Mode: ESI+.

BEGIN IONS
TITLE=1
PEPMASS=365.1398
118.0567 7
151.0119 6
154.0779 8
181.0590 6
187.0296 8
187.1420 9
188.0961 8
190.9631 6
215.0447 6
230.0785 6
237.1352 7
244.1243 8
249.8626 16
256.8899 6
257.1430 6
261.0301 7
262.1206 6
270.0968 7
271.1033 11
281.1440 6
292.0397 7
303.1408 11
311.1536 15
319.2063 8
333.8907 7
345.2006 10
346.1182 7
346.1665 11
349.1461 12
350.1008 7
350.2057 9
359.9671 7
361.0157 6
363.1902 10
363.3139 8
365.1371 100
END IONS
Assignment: Best ion formula, uncertain: C20H22NaO5+. This ion alone may not settle the call. tR 0.6 min.

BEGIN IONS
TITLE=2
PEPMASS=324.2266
111.0350 4
112.1091 4
122.0361 5 C5H4N3O+
130.9416 4
137.0606 29 C8H9O2+
138.0558 7 C7H8NO2+
139.1085 4
152.0121 4
152.9990 5
183.1128 4 C9H15N2O2+
185.0464 6
185.1346 5 C14H17+
186.0646 5
202.0469 6
212.0163 5
219.0393 5
220.0963 6
221.9978 4
236.1290 89 C13H18NO3+
237.1206 15
245.8915 4
253.1579 11 C13H21N2O3+
258.1401 4
269.0380 4
293.1087 5
295.9033 5
307.2041 36 C17H27N2O3+
308.2000 5 C16H26N3O3+
322.1370 7
322.1902 9
324.2296 100 C17H30N3O3+ precursor
END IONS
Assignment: Best ion formula, uncertain: C17H30N3O3+. This scan alone may not settle the call. tR 0.6 min.

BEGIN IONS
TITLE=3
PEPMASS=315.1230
105.0328 11 C7H5O+ benzoyl
139.9219 7
149.0598 100 C9H9O2+ (piece *CCOC(=O)c1ccccc1)
150.0613 11
END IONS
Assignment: Likely Diethylene glycol dibenzoate, O=C(OCCOCCOC(=O)c1ccccc1)c1ccccc1 (C18H18O5, [M+H]+). tR 0.6 min.
Ranked candidates for C18H18O5 [M+H]+: Diethylene glycol dibenzoate, O=C(OCCOCCOC(=O)c1ccccc1)c1ccccc1, p=0.85; something else, p=0.15

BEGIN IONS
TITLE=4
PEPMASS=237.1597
89.0972 5 C5H13O+
92.0674 5
95.0831 6
107.0489 22 C7H7O+
108.0520 7
120.0786 11
124.0852 4
127.0987 6
148.0419 5
159.9734 5
161.0157 4
161.0307 5
165.0629 4
169.9375 5
177.0259 4
179.0031 4
180.0147 6
188.0413 6
193.0460 7
194.9779 4
206.0713 4
209.1043 4
212.1032 5
212.9952 5
213.9220 5
215.0406 4
219.0805 4
220.1342 100 C13H18NO2+
221.0765 4
237.1600 96 C13H21N2O2+ precursor
END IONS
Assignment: Best ion formula, uncertain: C13H21N2O2+. tR 0.6 min.

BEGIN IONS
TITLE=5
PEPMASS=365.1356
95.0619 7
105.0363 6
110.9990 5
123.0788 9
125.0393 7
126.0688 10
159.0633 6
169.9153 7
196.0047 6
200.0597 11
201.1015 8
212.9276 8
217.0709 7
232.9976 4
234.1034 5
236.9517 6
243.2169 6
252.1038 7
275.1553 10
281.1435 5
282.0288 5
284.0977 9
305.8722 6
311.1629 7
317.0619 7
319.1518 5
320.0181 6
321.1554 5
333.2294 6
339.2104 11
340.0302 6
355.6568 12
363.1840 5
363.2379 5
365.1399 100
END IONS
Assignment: The ion is C20H22NaO5+. This ion alone may not settle the call. tR 0.7 min.

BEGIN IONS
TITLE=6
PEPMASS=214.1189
83.0216 5
83.0610 6 C4H7N2+
84.9640 11
86.0599 6 C4H8NO+
105.0381 7
111.0535 6
112.0779 9 C6H10NO+
113.9661 4
125.0719 17 C6H9N2O+
126.0661 100 C5H8N3O+
131.0026 6
143.9984 4
150.0624 5
154.0967 11 C7H12N3O+
167.0565 6
168.0785 62 C7H10N3O2+
170.0819 7
171.0259 7
172.0424 5
177.0134 5
179.0790 7
181.1329 6
182.1152 6
189.1441 11
190.0293 5
192.0207 5
196.0848 4
198.0286 8
198.0686 8
214.1188 14 C9H16N3O3+ precursor
END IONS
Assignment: Best ion formula, uncertain: C9H16N3O3+. tR 0.7 min.

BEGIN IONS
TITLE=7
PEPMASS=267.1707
83.0843 5 C6H11+
84.0828 6 C5H10N+
110.0596 6 C6H8NO+
113.1004 6
116.0711 4 C5H10NO2+
129.1529 5
131.0084 3
137.0587 69 C8H9O2+
137.9352 4
138.0634 3
140.8906 3
142.0637 3
171.0118 5
173.0880 3
175.9828 4
177.1038 4 C10H13N2O+
179.0713 4 C10H11O3+
184.0198 4
192.1285 3
197.0921 4 C9H13N2O3+
199.9687 4
209.0816 4
210.1633 3
211.0276 4
217.1342 5 C13H17N2O+
219.0430 4
221.1539 4
223.0585 4
224.0200 4
238.0560 4
244.0579 3
249.9390 3
250.1429 61 C14H20NO3+
251.1436 15
252.1478 4
267.1723 100 C14H23N2O3+ precursor
END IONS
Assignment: Best ion formula, uncertain: C14H23N2O3+. tR 0.9 min.
Ranked candidates for C14H22N2O3 [M+H]+: COc1cc(CCC(=O)NCCCCN)ccc1O, p=0.34; something else, p=0.66

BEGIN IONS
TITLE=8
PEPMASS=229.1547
86.0975 25 C5H12N+
105.0342 11 C7H5O+
106.0334 4
116.0716 100 C5H10NO2+
117.0724 14
144.0562 5
145.9313 4
153.0653 5
163.9408 5
168.0440 4
181.9534 7
182.0089 4
189.0325 4
203.0312 5
206.1252 5
229.1545 59 C11H21N2O3+ precursor
END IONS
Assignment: Likely formula C11H20N2O3 ([M+H]+, ion C11H21N2O3+). Class: Carboxylic acids and derivatives. tR 1.0 min.

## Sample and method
Source: Homo sapiens
Acquired on: impact
Study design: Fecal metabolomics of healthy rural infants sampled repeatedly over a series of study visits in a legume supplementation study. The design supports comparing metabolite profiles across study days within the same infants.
Extract: ethanol-water (9:1)
Material: feces
Time: day 6
Clinical group: healthy
Method: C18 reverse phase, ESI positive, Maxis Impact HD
Title: Malawi Legume Study
Tags: Stool, metabolomics
